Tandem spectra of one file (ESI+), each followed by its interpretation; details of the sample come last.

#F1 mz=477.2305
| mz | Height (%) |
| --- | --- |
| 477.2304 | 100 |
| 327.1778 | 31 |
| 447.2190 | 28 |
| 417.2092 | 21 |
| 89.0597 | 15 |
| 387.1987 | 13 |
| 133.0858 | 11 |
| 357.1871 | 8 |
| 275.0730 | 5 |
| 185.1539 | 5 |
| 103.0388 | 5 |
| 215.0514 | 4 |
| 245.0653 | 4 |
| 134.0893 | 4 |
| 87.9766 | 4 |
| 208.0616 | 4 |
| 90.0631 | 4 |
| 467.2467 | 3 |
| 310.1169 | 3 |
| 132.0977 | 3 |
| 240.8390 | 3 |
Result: Ion formula probably C20H38NaO11+. (p = 0.66). Elutes at 627 s.
Annotated peaks: 89.0597 C4H9O2+ | 103.0388 C4H7O3+ | 133.0858 C6H13O3+ | 185.1539 C11H21O2+ | 245.0653 C10H13O7+ | 275.0730 C9H16NaO8+ | 327.1778 C15H28NaO6+ | 387.1987 C17H32NaO8+ loss of C3H6O3 | 417.2092 C18H34NaO9+ loss of C2H4O2 | 447.2190 C19H36NaO10+ loss of CH2O | 477.2304 precursor

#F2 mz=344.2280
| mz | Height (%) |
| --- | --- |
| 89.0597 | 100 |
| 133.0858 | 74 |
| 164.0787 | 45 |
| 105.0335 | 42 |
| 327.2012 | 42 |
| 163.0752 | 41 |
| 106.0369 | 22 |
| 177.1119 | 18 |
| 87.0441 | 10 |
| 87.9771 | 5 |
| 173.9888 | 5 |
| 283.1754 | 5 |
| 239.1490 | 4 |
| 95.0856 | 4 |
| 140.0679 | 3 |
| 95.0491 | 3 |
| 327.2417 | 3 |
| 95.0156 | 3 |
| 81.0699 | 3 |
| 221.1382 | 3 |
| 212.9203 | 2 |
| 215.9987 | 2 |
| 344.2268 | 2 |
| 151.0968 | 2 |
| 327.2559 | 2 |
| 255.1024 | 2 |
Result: [M+NH4]+ of C14H30O8, probably heptaethylene glycol, OCCOCCOCCOCCOCCOCCOCCO. Likely class: Organooxygen compounds. (p = 0.87). Elutes at 629 s.
Annotated peaks: 87.0441 C4H7O2+ | 89.0597 C4H9O2+ (*CCOCCO) | 105.0335 C7H5O+ | 133.0858 C6H13O3+ (*CCOCCOCCO) | 163.0752 C10H11O2+ | 177.1119 C8H17O4+ (*CCOCCOCCOCCO) | 239.1490 C10H23O6+ (*OCCOCCOCCOCCOCCO) | 283.1754 C12H27O7+ (*OCCOCCOCCOCCOCCOCCO) | 327.2012 C14H31O8+ loss of NH3 | 344.2268 precursor
Chance of each structure for C14H30O8 [M+NH4]+: heptaethylene glycol, OCCOCCOCCOCCOCCOCCOCCO 0.87 | not listed 0.13

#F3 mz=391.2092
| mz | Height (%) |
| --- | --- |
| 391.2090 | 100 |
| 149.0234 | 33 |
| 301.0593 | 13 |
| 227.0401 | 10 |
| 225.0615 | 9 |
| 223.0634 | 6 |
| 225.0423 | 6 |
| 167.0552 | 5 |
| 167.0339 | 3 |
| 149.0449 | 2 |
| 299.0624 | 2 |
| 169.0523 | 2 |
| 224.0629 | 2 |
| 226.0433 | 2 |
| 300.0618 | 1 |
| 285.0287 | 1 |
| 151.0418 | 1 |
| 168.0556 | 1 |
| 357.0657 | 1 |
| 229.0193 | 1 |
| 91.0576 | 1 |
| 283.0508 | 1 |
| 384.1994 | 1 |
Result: Ion formula probably C20H32NaO6+. Elutes at 631 s.

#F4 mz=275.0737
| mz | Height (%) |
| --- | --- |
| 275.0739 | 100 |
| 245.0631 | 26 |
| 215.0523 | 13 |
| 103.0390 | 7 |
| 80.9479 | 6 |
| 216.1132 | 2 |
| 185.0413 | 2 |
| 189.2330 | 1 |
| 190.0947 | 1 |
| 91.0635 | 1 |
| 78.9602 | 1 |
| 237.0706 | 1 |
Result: Ion formula probably C9H16NaO8+. (p = 0.62). Elutes at 641 s.
Annotated peaks: 103.0390 C4H7O3+ | 185.0413 C6H10NaO5+ loss of C3H6O3 | 215.0523 C7H12NaO6+ loss of C2H4O2 | 245.0631 C8H14NaO7+ loss of CH2O | 275.0739 precursor
Chance of each structure for C9H16O8 [M+Na]+: acetyloxymethoxymethoxymethoxymethoxymethyl acetate, CC(=O)OCOCOCOCOCOC(C)=O 0.28 | not listed 0.72

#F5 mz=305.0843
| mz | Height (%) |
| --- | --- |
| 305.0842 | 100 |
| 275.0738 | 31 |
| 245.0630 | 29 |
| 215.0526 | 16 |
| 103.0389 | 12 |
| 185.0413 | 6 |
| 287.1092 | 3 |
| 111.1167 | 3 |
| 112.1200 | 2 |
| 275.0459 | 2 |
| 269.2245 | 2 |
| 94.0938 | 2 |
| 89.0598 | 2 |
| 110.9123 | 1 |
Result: Ion formula probably C10H18NaO9+. (p = 0.62). Elutes at 651 s.
Annotated peaks: 89.0598 C4H9O2+ | 103.0389 C4H7O3+ | 185.0413 C6H10NaO5+ | 215.0526 C7H12NaO6+ loss of C3H6O3 | 245.0630 C8H14NaO7+ loss of C2H4O2 | 275.0738 C9H16NaO8+ loss of CH2O | 305.0842 precursor

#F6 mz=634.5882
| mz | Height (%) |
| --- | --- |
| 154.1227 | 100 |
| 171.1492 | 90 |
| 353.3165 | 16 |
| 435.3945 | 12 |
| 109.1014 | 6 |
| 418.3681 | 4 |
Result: Formula candidates: C39H76N3O3+ 0.45. Elutes at 652 s.

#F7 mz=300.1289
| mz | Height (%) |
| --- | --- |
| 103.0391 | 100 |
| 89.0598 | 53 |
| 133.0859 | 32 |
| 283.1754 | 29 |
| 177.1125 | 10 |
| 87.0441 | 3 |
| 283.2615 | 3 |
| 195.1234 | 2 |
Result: Formula candidates: C10H22NO9+ 0.87. Assuming C10H22NO9+: assigned ions: 177.1125 C8H17O4+, 133.0859 C6H13O3+, 103.0391 C4H7O3+, 89.0598 C4H9O2+. Elutes at 653 s.

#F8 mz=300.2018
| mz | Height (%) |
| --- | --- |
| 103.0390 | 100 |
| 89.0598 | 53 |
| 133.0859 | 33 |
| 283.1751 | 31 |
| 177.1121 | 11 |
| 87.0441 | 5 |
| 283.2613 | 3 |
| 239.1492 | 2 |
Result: Tentatively Hexaethylene glycol, OCCOCCOCCOCCOCCOCCO or a related isomer (C12H26O7, [M+NH4]+). (p = 0.63). Elutes at 654 s.
Annotated peaks: 87.0441 C4H7O2+ | 89.0598 C4H9O2+ | 103.0390 C4H7O3+ | 133.0859 C6H13O3+ | 283.1751 C12H27O7+ loss of NH3
Chance of each structure for C12H26O7 [M+NH4]+: Hexaethylene glycol, OCCOCCOCCOCCOCCOCCO 0.46 | not listed 0.54

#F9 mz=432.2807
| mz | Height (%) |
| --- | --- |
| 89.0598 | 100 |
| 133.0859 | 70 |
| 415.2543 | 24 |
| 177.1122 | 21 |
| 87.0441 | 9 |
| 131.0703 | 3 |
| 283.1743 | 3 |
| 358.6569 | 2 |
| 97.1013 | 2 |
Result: [M+NH4]+ of C18H38O10, probably Nonaethylene glycol, OCCOCCOCCOCCOCCOCCOCCOCCOCCO. Likely class: Organooxygen compounds. (p = 0.88). Elutes at 678 s.
Annotated peaks: 87.0441 C4H7O2+ | 89.0598 C4H9O2+ (*CCOCCO) | 133.0859 C6H13O3+ (*CCOCCOCCO) | 177.1122 C8H17O4+ (*CCOCCOCCOCCO) | 415.2543 C18H39O10+ loss of NH3
Chance of each structure for C18H38O10 [M+NH4]+: Nonaethylene glycol, OCCOCCOCCOCCOCCOCCOCCOCCOCCO 0.88 | not listed 0.12

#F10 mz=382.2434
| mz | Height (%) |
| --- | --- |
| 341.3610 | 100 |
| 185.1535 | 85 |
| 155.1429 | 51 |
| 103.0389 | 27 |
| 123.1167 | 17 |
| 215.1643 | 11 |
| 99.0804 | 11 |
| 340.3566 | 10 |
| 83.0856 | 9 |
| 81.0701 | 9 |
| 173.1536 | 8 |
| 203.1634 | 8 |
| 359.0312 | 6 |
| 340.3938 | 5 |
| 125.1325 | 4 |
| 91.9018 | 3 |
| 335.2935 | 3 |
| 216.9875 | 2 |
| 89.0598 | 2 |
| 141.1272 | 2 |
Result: Likely formula C17H32O8 ([M+NH4]+, ion C17H36NO8+). (p = 0.92). Elutes at 682 s.
Annotated peaks: 81.0701 C6H9+ | 83.0856 C6H11+ | 99.0804 C6H11O+ | 103.0389 C4H7O3+ | 123.1167 C9H15+ | 125.1325 C9H17+ | 155.1429 C10H19O+ | 173.1536 C10H21O2+ | 185.1535 C11H21O2+ | 203.1634 C11H23O3+ | 215.1643 C12H23O3+

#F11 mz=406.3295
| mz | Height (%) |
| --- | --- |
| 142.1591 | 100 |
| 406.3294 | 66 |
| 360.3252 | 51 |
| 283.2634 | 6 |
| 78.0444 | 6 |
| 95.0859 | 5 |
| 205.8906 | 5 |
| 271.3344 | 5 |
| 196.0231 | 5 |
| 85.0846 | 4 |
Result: Likely formula C23H45NO3 ([M+Na]+, ion C23H45NNaO3+). This ion alone may not settle the call. (p = 0.86). Elutes at 692 s.
Annotated peaks: 95.0859 C7H11+ | 142.1591 C9H20N+ | 283.2634 C18H35O2+ | 406.3294 precursor

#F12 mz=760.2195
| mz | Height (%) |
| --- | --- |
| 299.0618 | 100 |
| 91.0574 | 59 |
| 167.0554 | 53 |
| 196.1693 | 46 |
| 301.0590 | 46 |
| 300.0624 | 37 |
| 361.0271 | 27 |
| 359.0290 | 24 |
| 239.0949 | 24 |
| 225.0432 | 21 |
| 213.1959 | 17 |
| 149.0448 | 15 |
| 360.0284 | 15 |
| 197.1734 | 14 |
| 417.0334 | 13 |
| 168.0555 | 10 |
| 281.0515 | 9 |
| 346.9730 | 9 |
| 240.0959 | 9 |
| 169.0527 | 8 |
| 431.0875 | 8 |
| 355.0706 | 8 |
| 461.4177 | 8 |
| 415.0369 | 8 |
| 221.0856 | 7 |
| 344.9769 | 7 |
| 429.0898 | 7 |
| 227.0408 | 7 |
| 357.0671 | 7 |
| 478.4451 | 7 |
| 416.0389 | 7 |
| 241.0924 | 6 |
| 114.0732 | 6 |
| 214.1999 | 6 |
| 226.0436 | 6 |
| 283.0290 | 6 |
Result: Unknown. Elutes at 698 s.

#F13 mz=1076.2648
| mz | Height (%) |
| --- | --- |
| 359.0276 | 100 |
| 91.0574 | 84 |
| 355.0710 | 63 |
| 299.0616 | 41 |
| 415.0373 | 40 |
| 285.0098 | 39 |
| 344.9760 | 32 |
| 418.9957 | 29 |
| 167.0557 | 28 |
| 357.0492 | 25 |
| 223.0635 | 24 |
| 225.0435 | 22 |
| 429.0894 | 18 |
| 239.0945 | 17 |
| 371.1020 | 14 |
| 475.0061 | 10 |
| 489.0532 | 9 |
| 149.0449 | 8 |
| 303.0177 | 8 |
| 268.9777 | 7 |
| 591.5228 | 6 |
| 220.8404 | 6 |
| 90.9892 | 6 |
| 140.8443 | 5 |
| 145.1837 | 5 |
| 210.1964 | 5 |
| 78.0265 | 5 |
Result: Reads as siloxane background ion. (p = 0.95). Elutes at 703 s.

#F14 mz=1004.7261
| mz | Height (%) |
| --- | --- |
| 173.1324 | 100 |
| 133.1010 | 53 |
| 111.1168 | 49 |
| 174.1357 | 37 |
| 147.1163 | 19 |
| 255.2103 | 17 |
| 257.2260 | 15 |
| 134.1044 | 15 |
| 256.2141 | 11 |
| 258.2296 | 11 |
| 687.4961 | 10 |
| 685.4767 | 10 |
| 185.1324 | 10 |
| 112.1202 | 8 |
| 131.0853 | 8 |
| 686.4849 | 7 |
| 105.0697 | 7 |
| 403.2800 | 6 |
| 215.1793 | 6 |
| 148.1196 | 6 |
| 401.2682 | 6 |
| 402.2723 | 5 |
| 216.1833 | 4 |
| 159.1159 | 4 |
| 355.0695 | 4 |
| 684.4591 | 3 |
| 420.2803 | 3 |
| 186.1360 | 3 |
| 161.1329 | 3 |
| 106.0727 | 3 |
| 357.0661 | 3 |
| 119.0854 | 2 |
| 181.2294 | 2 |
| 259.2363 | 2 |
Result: No annotation. Elutes at 721 s.

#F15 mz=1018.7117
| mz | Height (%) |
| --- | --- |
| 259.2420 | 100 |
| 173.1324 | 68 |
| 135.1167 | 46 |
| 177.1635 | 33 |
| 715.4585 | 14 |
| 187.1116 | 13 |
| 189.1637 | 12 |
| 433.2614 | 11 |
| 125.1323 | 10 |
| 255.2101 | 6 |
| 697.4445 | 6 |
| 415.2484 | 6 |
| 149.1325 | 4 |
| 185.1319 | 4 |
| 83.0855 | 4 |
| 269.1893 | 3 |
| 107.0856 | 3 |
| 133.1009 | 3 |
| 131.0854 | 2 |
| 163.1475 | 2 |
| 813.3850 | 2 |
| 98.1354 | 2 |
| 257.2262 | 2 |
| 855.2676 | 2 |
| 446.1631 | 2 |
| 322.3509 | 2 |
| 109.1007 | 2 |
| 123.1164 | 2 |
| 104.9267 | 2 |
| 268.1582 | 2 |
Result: No confident match or formula. Elutes at 731 s.

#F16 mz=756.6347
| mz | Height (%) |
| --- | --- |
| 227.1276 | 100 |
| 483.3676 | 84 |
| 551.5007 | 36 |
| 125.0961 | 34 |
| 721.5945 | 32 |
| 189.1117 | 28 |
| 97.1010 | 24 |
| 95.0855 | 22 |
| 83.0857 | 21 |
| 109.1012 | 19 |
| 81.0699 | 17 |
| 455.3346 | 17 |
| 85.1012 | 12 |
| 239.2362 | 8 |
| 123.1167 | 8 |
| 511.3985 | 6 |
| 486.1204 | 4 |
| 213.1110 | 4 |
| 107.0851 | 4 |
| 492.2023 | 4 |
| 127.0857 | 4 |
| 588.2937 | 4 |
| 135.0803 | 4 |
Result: Ion formula probably C44H86NO8+. Elutes at 736 s.
Annotated peaks: 81.0699 C6H9+ | 83.0857 C6H11+ | 85.1012 C6H13+ | 95.0855 C7H11+ | 97.1010 C7H13+ | 107.0851 C8H11+ | 109.1012 C8H13+ | 123.1167 C9H15+ | 125.0961 C8H13O+ | 189.1117 C9H17O4+ | 227.1276 C12H19O4+ | 239.2362 C16H31O+ | 483.3676 C28H51O6+ | 511.3985 C30H55O6+

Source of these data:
MS platform: Q Exactive
Run type: blank
Method: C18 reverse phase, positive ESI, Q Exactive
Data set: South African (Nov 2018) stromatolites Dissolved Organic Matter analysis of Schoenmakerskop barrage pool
